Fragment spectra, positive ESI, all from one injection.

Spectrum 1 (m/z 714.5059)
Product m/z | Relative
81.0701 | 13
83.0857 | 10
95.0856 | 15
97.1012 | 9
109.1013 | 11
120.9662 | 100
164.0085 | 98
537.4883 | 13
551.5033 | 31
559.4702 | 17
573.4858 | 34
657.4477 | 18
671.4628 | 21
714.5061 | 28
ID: The ion is C37H74NNaO8P+. Class: Glycerophospholipids. Confidence 0.98. Observed at 5.5 min.
Annotated peaks: 81.0701: C6H9+; 83.0857: C6H11+; 95.0856: C7H11+; 97.1012: C7H13+; 109.1013: C8H13+; 164.0085: C2H8NNaO4P+; 573.4858: C35H66NaO4+ (loss of C2H8NO4P); 657.4477: C34H67NaO8P+ (loss of C3H7N); 671.4628: C35H69NaO8P+ (loss of C2H5N); 714.5061: C37H74NNaO8P+ precursor

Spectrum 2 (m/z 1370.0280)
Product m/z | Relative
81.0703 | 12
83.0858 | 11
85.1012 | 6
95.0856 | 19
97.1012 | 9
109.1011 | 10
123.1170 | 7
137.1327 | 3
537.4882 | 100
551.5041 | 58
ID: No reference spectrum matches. No confident formula. Fragments with one fitting formula: 123.1170 C9H15+, 109.1011 C8H13+, 97.1012 C7H13+, 95.0856 C7H11+, 85.1012 C6H13+, 83.0858 C6H11+, 81.0703 C6H9+. Observed at 5.5 min.

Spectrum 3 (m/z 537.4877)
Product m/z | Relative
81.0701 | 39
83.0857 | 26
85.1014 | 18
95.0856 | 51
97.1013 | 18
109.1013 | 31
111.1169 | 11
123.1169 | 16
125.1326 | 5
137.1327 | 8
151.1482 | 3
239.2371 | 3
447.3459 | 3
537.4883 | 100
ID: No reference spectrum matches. Formula candidates: C34H65O4+, score 0.89. Under C34H65O4+: main product ions: 239.2371 C16H31O+, 151.1482 C11H19+, 137.1327 C10H17+, 125.1326 C9H17+, 123.1169 C9H15+, 111.1169 C8H15+, 109.1013 C8H13+, 97.1013 C7H13+, 95.0856 C7H11+, 85.1014 C6H13+, 83.0857 C6H11+, 81.0701 C6H9+. Observed at 5.5 min.

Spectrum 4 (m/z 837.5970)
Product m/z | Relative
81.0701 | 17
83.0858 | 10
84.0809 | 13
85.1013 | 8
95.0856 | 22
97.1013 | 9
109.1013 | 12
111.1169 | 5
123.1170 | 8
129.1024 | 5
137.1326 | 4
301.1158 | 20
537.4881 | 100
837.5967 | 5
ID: Likely formula C43H85N2O11P ([M+H]+, ion C43H86N2O11P+). Class: Glycerophospholipids. Confidence 0.82. Observed at 5.5 min.
Annotated peaks: 81.0701: C6H9+; 83.0858: C6H11+; 84.0809: C5H10N+; 85.1013: C6H13+; 95.0856: C7H11+; 97.1013: C7H13+; 109.1013: C8H13+; 111.1169: C8H15+; 123.1170: C9H15+; 129.1024: C6H13N2O+; 137.1326: C10H17+; 537.4881: C34H65O4+; 837.5967: C43H86N2O11P+ precursor
Ranked candidates for C43H85N2O11P [M+H]+: CCCCCCCCCCCCCCCC(=O)OC(COC(=O)CCCCCCCCCCCCCC)COP(=O)(O)OCC(O)COC(=O)C(N)CCCCN (0.17); CCCCCCCCCCCCCCCC(=O)OCC(COP(=O)(O)OCC(O)COC(=O)C(N)CCCCN)OC(=O)CCCCCCCCCCCCCC (in silico) (0.06); not listed (0.77)

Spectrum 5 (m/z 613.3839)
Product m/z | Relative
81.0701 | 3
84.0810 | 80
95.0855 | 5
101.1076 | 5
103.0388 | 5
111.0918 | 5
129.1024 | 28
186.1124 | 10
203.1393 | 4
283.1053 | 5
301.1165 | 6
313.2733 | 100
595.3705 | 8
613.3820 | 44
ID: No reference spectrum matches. Formula candidates: C33H54N2NaO7+, score 0.22. Fragments with one fitting formula: 111.0918 C6H11N2+, 103.0388 C4H7O3+, 101.1076 C5H13N2+, 84.0810 C5H10N+. Observed at 5.5 min.

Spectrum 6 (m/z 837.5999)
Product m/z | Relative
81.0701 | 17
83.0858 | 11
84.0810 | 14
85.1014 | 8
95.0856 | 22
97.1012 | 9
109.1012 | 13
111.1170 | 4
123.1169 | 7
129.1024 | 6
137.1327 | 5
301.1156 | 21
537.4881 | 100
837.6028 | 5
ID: Likely formula C43H85N2O11P ([M+H]+, ion C43H86N2O11P+). Confidence 0.82. Observed at 5.5 min.
Annotated peaks: 81.0701: C6H9+; 83.0858: C6H11+; 84.0810: C5H10N+; 85.1014: C6H13+; 95.0856: C7H11+; 97.1012: C7H13+; 109.1012: C8H13+; 111.1170: C8H15+; 123.1169: C9H15+; 129.1024: C6H13N2O+; 137.1327: C10H17+; 537.4881: C34H65O4+; 837.6028: C43H86N2O11P+ precursor
Ranked candidates for C43H85N2O11P [M+H]+: CCCCCCCCCCCCCCCC(=O)OC(COC(=O)CCCCCCCCCCCCCC)COP(=O)(O)OCC(O)COC(=O)C(N)CCCCN (0.17); CCCCCCCCCCCCCCCC(=O)OCC(COP(=O)(O)OCC(O)COC(=O)C(N)CCCCN)OC(=O)CCCCCCCCCCCCCC (in silico) (0.06); not listed (0.77)

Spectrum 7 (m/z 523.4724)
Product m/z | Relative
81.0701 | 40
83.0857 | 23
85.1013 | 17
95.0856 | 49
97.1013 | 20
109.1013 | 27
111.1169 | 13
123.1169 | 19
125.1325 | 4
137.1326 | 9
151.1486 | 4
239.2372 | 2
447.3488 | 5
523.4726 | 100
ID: Best ion formula, uncertain: C33H63O4+. Confidence 0.66. Observed at 5.5 min.
Annotated peaks: 81.0701: C6H9+; 83.0857: C6H11+; 85.1013: C6H13+; 95.0856: C7H11+; 97.1013: C7H13+; 109.1013: C8H13+; 111.1169: C8H15+; 123.1169: C9H15+; 125.1325: C9H17+; 137.1326: C10H17+; 151.1486: C11H19+; 239.2372: C16H31O+; 523.4726: C33H63O4+ precursor

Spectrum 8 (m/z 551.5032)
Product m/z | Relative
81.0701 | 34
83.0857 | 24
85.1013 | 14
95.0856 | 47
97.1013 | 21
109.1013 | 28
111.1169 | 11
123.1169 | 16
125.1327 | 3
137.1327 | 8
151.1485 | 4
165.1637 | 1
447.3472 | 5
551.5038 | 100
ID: Best ion formula, uncertain: C35H67O4+. Confidence 0.70. Observed at 5.5 min.
Annotated peaks: 81.0701: C6H9+; 83.0857: C6H11+; 85.1013: C6H13+; 95.0856: C7H11+; 97.1013: C7H13+; 109.1013: C8H13+; 111.1169: C8H15+; 123.1169: C9H15+; 125.1327: C9H17+; 137.1327: C10H17+; 151.1485: C11H19+; 551.5038: C35H67O4+ precursor

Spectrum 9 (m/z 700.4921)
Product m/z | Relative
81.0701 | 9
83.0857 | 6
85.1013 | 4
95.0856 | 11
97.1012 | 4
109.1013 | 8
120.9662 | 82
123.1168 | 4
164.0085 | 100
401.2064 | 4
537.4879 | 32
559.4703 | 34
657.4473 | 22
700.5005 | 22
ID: Likely formula C36H72NO8P ([M+Na]+, ion C36H72NNaO8P+). Class: Glycerophospholipids. Confidence 0.88. Observed at 5.5 min.
Annotated peaks: 81.0701: C6H9+; 83.0857: C6H11+; 95.0856: C7H11+; 109.1013: C8H13+; 123.1168: C9H15+; 164.0085: C2H8NNaO4P+; 401.2064: C18H35NaO6P+; 559.4703: C34H64NaO4+ (loss of C2H8NO4P); 657.4473: C34H67NaO8P+ (loss of C2H5N)
Ranked candidates for C36H72NO8P [M+Na]+: CCCCCCCCCCCCCCC(=O)OCC(COP(=O)(O)OCCNC)OC(=O)CCCCCCCCCCCCCC (0.30); CCCCCCCCCCCCCCC(=O)OCC(COP(=O)(O)OCCCN)OC(=O)CCCCCCCCCCCCCC (0.04); not listed (0.66)

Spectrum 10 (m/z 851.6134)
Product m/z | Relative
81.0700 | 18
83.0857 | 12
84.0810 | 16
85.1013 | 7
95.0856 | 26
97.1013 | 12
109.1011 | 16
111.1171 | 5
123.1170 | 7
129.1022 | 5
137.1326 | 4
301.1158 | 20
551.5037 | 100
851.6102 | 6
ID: Tentatively CCCCCCCCCCCCCCCCC(=O)OCC(COP(=O)(O)OCC(O)COC(=O)C(N)CCCCN)OC(=O)CCCCCCCCCCCCCC or a related isomer (C44H87N2O11P, [M+H]+). Confidence 0.52. Observed at 5.6 min.
Annotated peaks: 81.0700: C6H9+; 83.0857: C6H11+; 84.0810: C5H10N+; 85.1013: C6H13+; 95.0856: C7H11+; 97.1013: C7H13+; 109.1011: C8H13+; 111.1171: C8H15+; 123.1170: C9H15+; 129.1022: C6H13N2O+; 137.1326: C10H17+; 551.5037: C35H67O4+; 851.6102: C44H88N2O11P+ precursor
Ranked candidates for C44H87N2O11P [M+H]+: CCC(C)CCCCCCCCCCCCC(=O)OCC(COP(=O)(O)OCC(O)COC(=O)C(N)CCCCN)OC(=O)CCCCCCCCCCC(C)CC (0.29); CCCCCCCCCCCCCCCC(=O)OCC(COP(=O)(O)OCC(O)COC(=O)C(N)CCCCN)OC(=O)CCCCCCCCCCCCCCC (0.17); CCCCCCCCCCCCCCCCC(=O)OCC(COP(=O)(O)OCC(O)COC(=O)C(N)CCCCN)OC(=O)CCCCCCCCCCCCCC (0.13); not listed (0.41)

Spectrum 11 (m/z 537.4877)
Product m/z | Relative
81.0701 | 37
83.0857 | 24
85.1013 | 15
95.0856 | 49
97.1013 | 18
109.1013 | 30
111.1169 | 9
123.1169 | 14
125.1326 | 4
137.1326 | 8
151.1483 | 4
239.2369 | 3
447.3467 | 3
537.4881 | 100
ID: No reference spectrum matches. Formula candidates: C34H65O4+, score 0.87. Under C34H65O4+: peaks explained: 239.2369 C16H31O+, 151.1483 C11H19+, 137.1326 C10H17+, 125.1326 C9H17+, 123.1169 C9H15+, 111.1169 C8H15+, 109.1013 C8H13+, 97.1013 C7H13+, 95.0856 C7H11+, 85.1013 C6H13+, 83.0857 C6H11+, 81.0701 C6H9+. Observed at 5.6 min.

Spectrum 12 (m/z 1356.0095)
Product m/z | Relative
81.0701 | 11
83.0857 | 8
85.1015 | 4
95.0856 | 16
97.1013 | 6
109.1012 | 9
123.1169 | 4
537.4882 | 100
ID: The ion is C72H145N2O16P2+. Another ion of the same compound would help confirm this. Much of the strong signal is not assigned to this ion. Observed at 5.6 min.

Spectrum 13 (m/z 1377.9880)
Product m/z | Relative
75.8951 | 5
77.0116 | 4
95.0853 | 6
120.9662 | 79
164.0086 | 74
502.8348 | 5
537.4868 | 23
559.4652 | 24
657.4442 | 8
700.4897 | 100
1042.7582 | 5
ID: The ion is C72H144N2NaO16P2+. Another ion of the same compound would help confirm this. Much of the strong signal is not assigned to this ion. Observed at 5.6 min.

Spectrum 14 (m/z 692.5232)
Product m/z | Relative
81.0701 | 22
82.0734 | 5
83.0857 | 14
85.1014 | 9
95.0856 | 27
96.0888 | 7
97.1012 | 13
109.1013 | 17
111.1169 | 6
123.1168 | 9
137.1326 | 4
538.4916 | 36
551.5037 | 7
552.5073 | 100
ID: The ion is C37H75NO8P+. Observed at 5.6 min.

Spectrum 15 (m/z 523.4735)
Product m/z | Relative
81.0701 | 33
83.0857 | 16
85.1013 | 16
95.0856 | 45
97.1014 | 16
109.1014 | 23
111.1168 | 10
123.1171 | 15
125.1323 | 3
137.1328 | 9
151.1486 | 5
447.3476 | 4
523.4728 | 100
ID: Best ion formula, uncertain: C33H63O4+. Confidence 0.66. Observed at 5.6 min.
Annotated peaks: 81.0701: C6H9+; 83.0857: C6H11+; 85.1013: C6H13+; 95.0856: C7H11+; 97.1014: C7H13+; 109.1014: C8H13+; 111.1168: C8H15+; 123.1171: C9H15+; 125.1323: C9H17+; 137.1328: C10H17+; 151.1486: C11H19+; 523.4728: C33H63O4+ precursor

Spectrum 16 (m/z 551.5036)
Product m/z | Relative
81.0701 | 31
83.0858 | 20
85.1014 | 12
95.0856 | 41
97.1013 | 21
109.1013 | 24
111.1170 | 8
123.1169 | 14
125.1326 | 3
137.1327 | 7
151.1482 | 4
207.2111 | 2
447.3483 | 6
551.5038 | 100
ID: Best ion formula, uncertain: C35H67O4+. Class: Glycerolipids. Confidence 0.70. Observed at 5.6 min.
Annotated peaks: 81.0701: C6H9+; 83.0858: C6H11+; 85.1014: C6H13+; 95.0856: C7H11+; 97.1013: C7H13+; 109.1013: C8H13+; 111.1170: C8H15+; 123.1169: C9H15+; 125.1326: C9H17+; 137.1327: C10H17+; 151.1482: C11H19+; 207.2111: C15H27+; 551.5038: C35H67O4+ precursor

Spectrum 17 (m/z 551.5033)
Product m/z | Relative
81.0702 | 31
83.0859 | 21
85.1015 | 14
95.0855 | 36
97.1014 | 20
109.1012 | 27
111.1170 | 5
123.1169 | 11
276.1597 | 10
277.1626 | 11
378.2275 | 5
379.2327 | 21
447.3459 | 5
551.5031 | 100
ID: Best ion formula, uncertain: C35H67O4+. Observed at 5.7 min.
Annotated peaks: 81.0702: C6H9+; 83.0859: C6H11+; 85.1015: C6H13+; 95.0855: C7H11+; 97.1014: C7H13+; 109.1012: C8H13+; 111.1170: C8H15+; 123.1169: C9H15+; 551.5031: C35H67O4+ precursor

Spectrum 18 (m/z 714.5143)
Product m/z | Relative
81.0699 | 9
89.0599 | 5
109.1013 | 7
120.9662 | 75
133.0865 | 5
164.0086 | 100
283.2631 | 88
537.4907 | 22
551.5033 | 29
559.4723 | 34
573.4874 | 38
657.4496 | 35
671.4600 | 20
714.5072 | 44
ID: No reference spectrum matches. No confident formula. Fragments with one fitting formula: 133.0865 C6H13O3+, 109.1013 C8H13+, 89.0599 C4H9O2+, 81.0699 C6H9+. Observed at 5.7 min.

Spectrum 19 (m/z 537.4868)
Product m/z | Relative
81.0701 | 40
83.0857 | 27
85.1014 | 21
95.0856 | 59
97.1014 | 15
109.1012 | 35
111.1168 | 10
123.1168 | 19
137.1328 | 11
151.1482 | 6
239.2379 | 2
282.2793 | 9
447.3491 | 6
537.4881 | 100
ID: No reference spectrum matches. Formula candidates: C34H65O4+, score 0.58. Under C34H65O4+: fragment formulas: 151.1482 C11H19+, 137.1328 C10H17+, 123.1168 C9H15+, 111.1168 C8H15+, 109.1012 C8H13+, 97.1014 C7H13+, 95.0856 C7H11+, 85.1014 C6H13+, 83.0857 C6H11+, 81.0701 C6H9+. Observed at 5.8 min.

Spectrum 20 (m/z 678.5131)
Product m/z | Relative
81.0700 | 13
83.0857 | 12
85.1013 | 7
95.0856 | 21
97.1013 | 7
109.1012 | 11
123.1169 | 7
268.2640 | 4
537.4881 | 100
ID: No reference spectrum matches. Formula candidates: C36H72NO10+, score 0.18. Fragments with one fitting formula: 123.1169 C9H15+, 109.1012 C8H13+, 97.1013 C7H13+, 95.0856 C7H11+, 85.1013 C6H13+, 83.0857 C6H11+, 81.0700 C6H9+. Observed at 5.8 min.

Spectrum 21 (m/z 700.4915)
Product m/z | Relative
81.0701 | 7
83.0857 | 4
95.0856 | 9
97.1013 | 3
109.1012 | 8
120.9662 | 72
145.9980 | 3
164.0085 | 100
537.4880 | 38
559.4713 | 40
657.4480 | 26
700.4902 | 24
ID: Likely formula C36H72NO8P ([M+Na]+, ion C36H72NNaO8P+). Class: Glycerophospholipids. A better scan would help confirm this. Confidence 0.83. Observed at 5.8 min.
Annotated peaks: 81.0701: C6H9+; 95.0856: C7H11+; 109.1012: C8H13+; 164.0085: C2H8NNaO4P+; 559.4713: C34H64NaO4+ (loss of C2H8NO4P); 657.4480: C34H67NaO8P+ (loss of C2H5N); 700.4902: C36H72NNaO8P+ precursor

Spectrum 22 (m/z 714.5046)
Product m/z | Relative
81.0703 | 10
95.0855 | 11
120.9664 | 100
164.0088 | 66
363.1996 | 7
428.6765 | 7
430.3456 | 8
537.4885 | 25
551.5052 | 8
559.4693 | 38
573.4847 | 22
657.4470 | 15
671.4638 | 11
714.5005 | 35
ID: The ion is C37H74NNaO8P+. Class: Glycerophospholipids. Confidence 0.97. Observed at 5.9 min.
Annotated peaks: 81.0703: C6H9+; 95.0855: C7H11+; 164.0088: C2H8NNaO4P+; 430.3456: C24H49NO3P+; 551.5052: C35H67O4+ (loss of C2H7NNaO4P); 559.4693: C34H64NaO4+ (loss of C3H10NO4P); 573.4847: C35H66NaO4+ (loss of C2H8NO4P); 657.4470: C34H67NaO8P+ (loss of C3H7N); 671.4638: C35H69NaO8P+ (loss of C2H5N); 714.5005: C37H74NNaO8P+ precursor

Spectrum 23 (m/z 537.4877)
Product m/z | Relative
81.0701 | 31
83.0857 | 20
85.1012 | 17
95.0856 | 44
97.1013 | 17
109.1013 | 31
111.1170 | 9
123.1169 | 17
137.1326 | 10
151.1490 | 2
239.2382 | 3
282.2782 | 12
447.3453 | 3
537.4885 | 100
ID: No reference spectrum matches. Formula candidates: C34H65O4+, score 0.88. Under C34H65O4+: main product ions: 239.2382 C16H31O+, 151.1490 C11H19+, 137.1326 C10H17+, 123.1169 C9H15+, 111.1170 C8H15+, 109.1013 C8H13+, 97.1013 C7H13+, 95.0856 C7H11+, 85.1012 C6H13+, 83.0857 C6H11+, 81.0701 C6H9+. Observed at 5.9 min.

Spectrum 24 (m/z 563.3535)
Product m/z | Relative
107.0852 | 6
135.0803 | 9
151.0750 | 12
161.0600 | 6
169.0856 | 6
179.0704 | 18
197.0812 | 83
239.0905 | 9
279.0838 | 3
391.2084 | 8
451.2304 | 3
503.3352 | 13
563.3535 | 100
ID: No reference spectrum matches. Formula candidates: C27H51N2O10+, score 0.27. Fragments with one fitting formula: 107.0852 C8H11+. Observed at 5.9 min.

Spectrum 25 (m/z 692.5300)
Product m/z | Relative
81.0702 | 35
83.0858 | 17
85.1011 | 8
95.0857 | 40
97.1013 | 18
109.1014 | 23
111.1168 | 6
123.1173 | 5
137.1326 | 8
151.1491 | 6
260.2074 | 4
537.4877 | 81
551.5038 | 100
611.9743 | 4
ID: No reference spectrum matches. Formula candidates: C37H74NO10+, score 0.62. If right, neutral C37H70O10, [M+NH4]+. Under C37H74NO10+: peaks explained: 551.5038 C35H67O4+, 537.4877 C34H65O4+, 151.1491 C11H19+, 137.1326 C10H17+, 123.1173 C9H15+, 111.1168 C8H15+, 109.1014 C8H13+, 97.1013 C7H13+, 95.0857 C7H11+, 85.1011 C6H13+, 83.0858 C6H11+, 81.0702 C6H9+. Observed at 5.9 min.

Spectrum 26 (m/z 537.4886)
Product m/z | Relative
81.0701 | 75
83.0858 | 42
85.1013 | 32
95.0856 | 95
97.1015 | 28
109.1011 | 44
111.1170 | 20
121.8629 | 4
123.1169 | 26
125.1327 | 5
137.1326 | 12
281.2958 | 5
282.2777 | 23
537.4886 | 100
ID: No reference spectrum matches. Formula candidates: C34H65O4+, score 0.88. If right, neutral C34H64O4, [M+H]+. Under C34H65O4+: peaks explained: 137.1326 C10H17+, 125.1327 C9H17+, 123.1169 C9H15+, 111.1170 C8H15+, 109.1011 C8H13+, 97.1015 C7H13+, 95.0856 C7H11+, 85.1013 C6H13+, 83.0858 C6H11+, 81.0701 C6H9+. Observed at 6.0 min.

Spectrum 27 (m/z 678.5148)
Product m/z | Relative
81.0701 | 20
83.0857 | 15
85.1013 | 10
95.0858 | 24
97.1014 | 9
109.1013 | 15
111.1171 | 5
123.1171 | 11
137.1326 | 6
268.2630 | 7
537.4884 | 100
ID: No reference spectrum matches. Formula candidates: C36H72NO10+, score 0.75. If right, neutral C36H68O10, [M+NH4]+. Under C36H72NO10+: fragment formulas: 537.4884 C34H65O4+, 268.2630 C17H34NO+, 137.1326 C10H17+, 123.1171 C9H15+, 111.1171 C8H15+, 109.1013 C8H13+, 97.1014 C7H13+, 95.0858 C7H11+, 85.1013 C6H13+, 83.0857 C6H11+, 81.0701 C6H9+. Observed at 6.0 min.

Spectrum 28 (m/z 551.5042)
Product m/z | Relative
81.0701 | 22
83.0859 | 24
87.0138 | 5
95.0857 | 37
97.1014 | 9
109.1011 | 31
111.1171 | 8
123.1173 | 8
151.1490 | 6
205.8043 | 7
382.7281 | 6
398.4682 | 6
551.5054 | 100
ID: Best ion formula, uncertain: C35H67O4+. Observed at 6.0 min.
Annotated peaks: 81.0701: C6H9+; 83.0859: C6H11+; 95.0857: C7H11+; 97.1014: C7H13+; 109.1011: C8H13+; 111.1171: C8H15+; 123.1173: C9H15+; 151.1490: C11H19+; 551.5054: C35H67O4+ precursor

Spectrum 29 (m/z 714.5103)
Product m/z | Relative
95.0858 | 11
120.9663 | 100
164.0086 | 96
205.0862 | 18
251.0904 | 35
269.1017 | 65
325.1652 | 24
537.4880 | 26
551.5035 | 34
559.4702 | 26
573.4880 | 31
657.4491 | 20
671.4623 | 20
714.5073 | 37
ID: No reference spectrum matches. No confident formula. Fragments with one fitting formula: 95.0858 C7H11+. Observed at 6.0 min.

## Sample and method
Sample origin: Bacillus subtilis
MS platform: Q Exactive
Run details: medium: LB
Data set: Bacilus subtilis fungus interaction II
Keywords: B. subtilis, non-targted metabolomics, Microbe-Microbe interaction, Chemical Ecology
